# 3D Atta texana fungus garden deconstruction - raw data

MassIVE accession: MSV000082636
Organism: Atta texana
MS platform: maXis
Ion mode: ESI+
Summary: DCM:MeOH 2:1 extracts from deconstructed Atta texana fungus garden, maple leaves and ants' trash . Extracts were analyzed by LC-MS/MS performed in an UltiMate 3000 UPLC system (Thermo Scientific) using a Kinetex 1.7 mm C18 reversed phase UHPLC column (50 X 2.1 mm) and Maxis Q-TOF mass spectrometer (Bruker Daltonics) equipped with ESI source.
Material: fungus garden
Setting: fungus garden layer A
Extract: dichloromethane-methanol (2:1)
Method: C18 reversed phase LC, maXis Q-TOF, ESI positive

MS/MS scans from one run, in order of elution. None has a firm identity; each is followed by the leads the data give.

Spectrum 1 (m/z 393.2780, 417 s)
strong (>30%): 209.133 [C16H17+] 183.117 [C14H15+] 173.134 171.116 [C13H15+] 169.100 159.116 [C12H15+] 157.101 [C12H13+] 147.117 [C11H15+] 145.101 143.085 [C11H11+] 142.078 [C11H10+•] 133.101 131.086 [C10H11+] 119.086 [C9H11+] 107.086 [C8H11+] 105.070 [C8H9+]
medium (5-30%): 249.162 [C19H21+] 211.146 199.149 [C15H19+] 197.132 [C15H17+] 195.115 185.133 [C14H17+] 181.103 161.096 [C11H13O+] 158.107 144.092 121.100 121.065 [C8H9O+]
Assignment: Tentative composition C27H37O2+. This scan alone may not settle the call.
Chance of each structure for C27H36O2 [M+H]+: 27% 3-hydroxy-10'-apo-alpha-carotenal, CC(C=CC=O)=CC=CC=C(C)C=CC=C(C)C=CC1C(C)=CC(O)CC1(C)C; 73% none of these

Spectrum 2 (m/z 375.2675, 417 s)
strong (>30%): 250.171 [C19H22+•] 249.163 [C19H21+] 209.134 197.131 195.116 [C15H15+] 171.115 159.116 157.101 [C12H13+] 145.101 143.086 [C11H11+] 119.087 105.071
medium (5-30%): 251.178 [C19H23+] 235.148 [C18H19+] 223.146 210.138 196.123 183.116 [C14H15+] 181.101 [C14H13+] 173.132 [C13H17+] 169.099 158.108 147.117 [C11H15+] 142.078 [C11H10+•] 133.100 131.084 [C10H11+] 121.100 107.086
Assignment: Tentative composition C27H35O+. Another ion of the same compound would help confirm this.

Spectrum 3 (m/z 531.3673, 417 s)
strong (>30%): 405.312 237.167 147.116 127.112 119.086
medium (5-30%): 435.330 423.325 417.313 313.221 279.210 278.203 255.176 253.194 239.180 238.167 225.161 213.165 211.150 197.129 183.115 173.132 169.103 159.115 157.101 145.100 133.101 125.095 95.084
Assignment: Composition C32H51O6+; not identified further.

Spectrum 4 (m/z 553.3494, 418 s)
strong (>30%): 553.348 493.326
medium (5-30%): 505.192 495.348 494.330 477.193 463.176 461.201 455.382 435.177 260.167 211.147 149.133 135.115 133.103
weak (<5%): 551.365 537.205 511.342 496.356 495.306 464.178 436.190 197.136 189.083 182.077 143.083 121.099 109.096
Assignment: Tentative composition C32H50NaO6+.

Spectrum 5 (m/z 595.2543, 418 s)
strong (>30%): 595.254 [precursor] 535.233 [C32H31N4O4+]
medium (5-30%): 567.258 [C33H35N4O5+] 536.236 507.238 [C31H31N4O3+]
weak (<5%): 577.247 [C34H33N4O5+] 568.263 566.241 566.215 554.285 553.345 553.279 549.251 537.236 508.236 503.238 494.228 489.225 479.206 475.210 464.219 463.210 462.206 [C31H28NO3+] 461.195 449.195 436.219 435.213 434.210
Assignment: Ion C34H35N4O6+, likely [M+H]+ of C34H34N4O6; structure open. This scan alone may not settle the call.

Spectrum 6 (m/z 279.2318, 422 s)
strong (>30%): 109.102 [C8H13+] 107.085 [C8H11+] 95.087
medium (5-30%): 279.230 [precursor] 261.222 [C18H29O+] 244.210 243.210 [C18H27+] 223.170 [C14H23O2+] 195.137 187.151 181.125 174.135 173.131 163.115 161.133 [C12H17+] 159.116 149.131 147.118 145.099 137.131 [C10H17+] 135.115 133.102 131.086 [C10H11+] 123.117 [C9H15+] 121.101 119.086 [C9H11+] 105.070 [C8H9+] 96.091
Assignment: Composition C18H31O2+; not identified further. This scan alone may not settle the call.

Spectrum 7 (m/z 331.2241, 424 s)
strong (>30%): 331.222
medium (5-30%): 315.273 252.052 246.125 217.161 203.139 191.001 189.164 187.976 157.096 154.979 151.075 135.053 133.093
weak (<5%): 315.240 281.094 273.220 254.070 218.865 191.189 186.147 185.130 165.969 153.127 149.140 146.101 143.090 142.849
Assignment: Composition C19H32NaO3+; not identified further. Another ion of the same compound would help confirm this.

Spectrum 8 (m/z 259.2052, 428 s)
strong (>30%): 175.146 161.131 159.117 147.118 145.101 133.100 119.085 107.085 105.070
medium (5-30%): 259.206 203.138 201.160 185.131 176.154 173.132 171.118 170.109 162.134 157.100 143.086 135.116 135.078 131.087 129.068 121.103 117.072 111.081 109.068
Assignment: Composition C18H27O+; not identified further.

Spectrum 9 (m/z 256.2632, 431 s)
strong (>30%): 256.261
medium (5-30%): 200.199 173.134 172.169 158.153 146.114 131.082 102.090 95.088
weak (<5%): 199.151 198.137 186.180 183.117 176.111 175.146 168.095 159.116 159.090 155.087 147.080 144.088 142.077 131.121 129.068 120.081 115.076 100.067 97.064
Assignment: By mass alone: 172.169 C10H22NO+.

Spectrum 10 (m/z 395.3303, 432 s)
strong (>30%): 253.195 [C19H25+] 251.181 250.171 [C19H22+•] 249.166 237.164 [C18H21+] 225.167 213.165 [C16H21+] 211.147 209.134 199.149 [C15H19+] 197.132 [C15H17+] 195.118 [C15H15+] 185.134 183.116 [C14H15+] 171.115 159.115 157.100 [C12H13+] 155.085 [C12H11+] 145.102 109.100 [C8H13+]
medium (5-30%): 375.307 235.146 223.149 221.131 173.131 [C13H17+] 169.101 [C13H13+] 143.085 [C11H11+] 131.086 [C10H11+]
Assignment: Composition C28H43O+; not identified further. Another ion of the same compound would help confirm this.

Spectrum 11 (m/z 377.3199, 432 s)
strong (>30%): 377.320 [precursor] 159.118 [C12H15+] 157.102 [C12H13+]
medium (5-30%): 375.303 253.194 [C19H25+] 252.188 [C19H24+•] 251.178 [C19H23+] 250.170 249.163 [C19H21+] 237.163 [C18H21+] 235.150 234.138 225.160 223.147 [C17H19+] 211.151 209.131 [C16H17+] 197.133 [C15H17+] 196.121 195.118 183.117 [C14H15+] 171.115 160.118 158.104 149.135 145.100 109.102 [C8H13+] 107.086 [C8H11+]
weak (<5%): 208.126
Assignment: Composition C28H41+; not identified further. This scan alone may not settle the call.

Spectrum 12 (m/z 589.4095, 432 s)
strong (>30%): 410.349 409.346 [C29H45O+]
medium (5-30%): 532.270 411.352
weak (<5%): 560.265 533.274 427.357 271.206
Assignment: Tentative composition C35H57O7+.

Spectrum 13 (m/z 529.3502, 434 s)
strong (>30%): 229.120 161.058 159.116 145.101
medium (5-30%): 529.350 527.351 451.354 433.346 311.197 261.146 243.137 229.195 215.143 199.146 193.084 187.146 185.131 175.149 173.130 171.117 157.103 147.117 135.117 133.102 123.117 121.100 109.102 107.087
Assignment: Tentative composition C32H49O6+.

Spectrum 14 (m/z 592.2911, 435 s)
strong (>30%): 532.268 [C33H34N5O2+]
medium (5-30%): 592.292 [precursor] 590.414 589.402 560.263 [C34H34N5O3+] 551.252 534.279 533.275 487.266 411.365 409.341 397.342 334.219 315.234 233.152 [C13H19N3O+•] 201.161 199.153 191.103 [C7H15N2O4+] 184.070 173.133 [C13H17+] 163.076 161.099 153.092 151.077 147.081 [C10H11O+] 135.084 133.102 109.103
Assignment: Tentative composition C35H38N5O4+. This scan alone may not settle the call.

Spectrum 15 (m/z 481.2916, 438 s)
strong (>30%): 481.292 [precursor] 355.224 [C21H32NaO3+]
medium (5-30%): 356.228
weak (<5%): 373.235 357.228
Assignment: Ion C28H42NaO5+, likely [M+Na]+ of C28H42O5; structure open.
Chance of each structure for C28H42O5 [M+Na]+: 30% Chaxine B, CC(C)C(C)C=CC(C)C1CCC2C(=CC(=O)OC3(C)CCC(O)CC3=O)C(=O)CCC21C; 3% CC(C)C(C)C=CC(C)C1CCC2C(=CC(=O)OC3CCC(C)(O)C(=O)C3)C(=O)CCC21C; 67% none of these
